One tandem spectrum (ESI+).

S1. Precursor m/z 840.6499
149.1328 = 316 (C11H17+)
173.1336 = 170 (C13H17+)
207.1410 = 140
227.2021 = 195 (C14H27O2+)
251.1229 = 154
347.2521 = 241
363.2387 = 185
383.2444 = 602
446.3678 = 205
493.3864 = 970 (C30H53O5+)
505.3416 = 582
505.3651 = 218 (C27H54O6P+)
615.4718 = 161 (C35H68O6P+)
615.4988 = 321 (C39H67O5+)
647.5024 = 165 (C36H72O7P+)
663.5150 = 583
769.5811 = 718
787.6143 = 999
787.6811 = 454
805.5585 = 276
822.6517 = 186
823.5861 = 557
-> Best ion formula, uncertain: C48H91NO8P+. Elutes at 9.7 min.

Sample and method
Source given for the study: unidentified soil organisms
Mass spectrometer: TripleTOF 5600
Study design: Untargeted metabolomics of soil samples was used to study how soil metabolites change under different nitrogen deposition conditions.
This injection: method: positive mode, TripleTOF 5600; material: soil
Dataset: Nitrogen deposition soil samples
Accession: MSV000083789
